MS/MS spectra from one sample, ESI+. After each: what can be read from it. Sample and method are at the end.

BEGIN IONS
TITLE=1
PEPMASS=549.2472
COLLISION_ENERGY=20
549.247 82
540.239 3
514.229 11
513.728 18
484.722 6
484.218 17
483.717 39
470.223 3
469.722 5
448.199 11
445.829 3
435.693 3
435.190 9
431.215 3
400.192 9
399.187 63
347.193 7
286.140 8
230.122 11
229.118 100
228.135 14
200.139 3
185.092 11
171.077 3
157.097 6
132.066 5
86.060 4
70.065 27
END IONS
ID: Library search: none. Formula: undetermined. Fragments with one fitting formula: 157.097 C7H13N2O2+, 132.066 C5H10NO3+, 70.065 C4H8N+. Commonly read as 70.065 (proline immonium), though other structures fit.

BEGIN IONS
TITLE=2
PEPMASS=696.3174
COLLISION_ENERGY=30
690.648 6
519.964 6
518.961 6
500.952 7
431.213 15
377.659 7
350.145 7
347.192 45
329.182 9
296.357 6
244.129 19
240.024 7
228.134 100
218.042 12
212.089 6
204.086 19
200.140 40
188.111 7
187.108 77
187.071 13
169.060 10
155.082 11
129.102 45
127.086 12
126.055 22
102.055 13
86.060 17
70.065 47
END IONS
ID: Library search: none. Formula: undetermined. Fragments with one fitting formula: 155.082 C7H11N2O2+, 129.102 C6H13N2O+, 126.055 C6H8NO2+, 102.055 C4H8NO2+, 86.060 C4H8NO+, 70.065 C4H8N+. Commonly read as 70.065 (proline immonium), though other structures fit.

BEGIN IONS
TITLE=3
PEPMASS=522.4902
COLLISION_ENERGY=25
478.729 5
410.203 2
401.196 2
398.665 3
256.093 5
244.129 2
201.087 5
187.108 27
187.071 2
173.092 13
171.076 3
169.061 4
155.081 4
129.102 8
102.055 8 C4H8NO2+
86.060 7 C4H8NO+
84.081 2
84.044 3
71.068 4
70.065 100 C4H8N+
60.044 6 C2H6NO+
END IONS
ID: Likely formula C33H63NO3 ([M+H]+, ion C33H64NO3+). A better scan would help confirm this. Estimated probability 0.83.
Structure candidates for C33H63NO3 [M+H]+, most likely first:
- 16% CCCCCCCCCCCCCCCCCCCCCCCCCCCC(=O)N1CCCC1C(=O)O (in silico)
- 84% something else

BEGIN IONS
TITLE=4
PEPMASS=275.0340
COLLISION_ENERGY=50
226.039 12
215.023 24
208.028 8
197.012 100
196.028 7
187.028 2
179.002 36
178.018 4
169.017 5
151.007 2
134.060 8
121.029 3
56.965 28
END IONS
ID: Reads as calcium adduct ion (CaC11H11N2O4+). Estimated probability 0.63.

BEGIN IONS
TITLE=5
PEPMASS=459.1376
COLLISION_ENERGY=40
442.026 6
399.941 5
376.276 5
360.270 5
356.980 5
304.245 5
301.097 14 C19H13N2O2+
289.953 5
288.970 6
283.105 100 C14H16N2NaO3+
265.075 6
261.854 6
199.021 6
195.124 3
189.087 15 C7H13N2O4+
129.102 5 C6H13N2O+
115.024 5
113.873 5
86.060 18 C4H8NO+
84.081 6 C5H10N+
81.916 4
72.081 5 C4H10N+
END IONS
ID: Best ion formula, uncertain: C20H24N2NaO9+. This ion alone may not settle the call. Estimated probability 0.74.

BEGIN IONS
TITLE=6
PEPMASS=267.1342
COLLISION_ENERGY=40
267.134 5 precursor
225.004 9
224.001 2
216.891 3
206.993 3
195.054 6
194.050 6
180.991 4
180.121 3
178.227 3
167.983 10
166.979 6
135.064 2
134.060 3
121.029 8 C7H5O2+
108.052 4
107.049 3
96.045 100 C5H6NO+
95.086 2
93.070 3
90.055 10 C3H8NO2+
88.039 20 C3H6NO2+
84.081 4
83.049 5 C5H7O+
70.065 4 C4H8N+
57.070 5 C4H9+
56.965 3
55.054 9 C4H7+
END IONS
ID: Likely formula C13H18N2O4 ([M+H]+, ion C13H19N2O4+). Estimated probability 0.86.

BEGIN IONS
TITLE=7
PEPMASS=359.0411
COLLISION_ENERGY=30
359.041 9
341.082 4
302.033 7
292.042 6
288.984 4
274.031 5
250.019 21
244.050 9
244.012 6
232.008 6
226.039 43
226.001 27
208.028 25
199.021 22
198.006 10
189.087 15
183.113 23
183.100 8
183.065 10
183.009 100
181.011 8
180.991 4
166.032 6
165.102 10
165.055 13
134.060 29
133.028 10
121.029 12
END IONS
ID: Likely formula C12H16O9S ([M+Na]+, ion C12H16NaO9S+).

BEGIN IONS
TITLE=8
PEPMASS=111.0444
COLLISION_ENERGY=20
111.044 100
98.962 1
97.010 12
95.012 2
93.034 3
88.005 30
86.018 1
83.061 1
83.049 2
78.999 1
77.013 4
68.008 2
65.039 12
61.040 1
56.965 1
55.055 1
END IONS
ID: Likely formula C6H6O2 ([M+H]+, ion C6H7O2+).

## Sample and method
Study organism: Homo sapiens
Study: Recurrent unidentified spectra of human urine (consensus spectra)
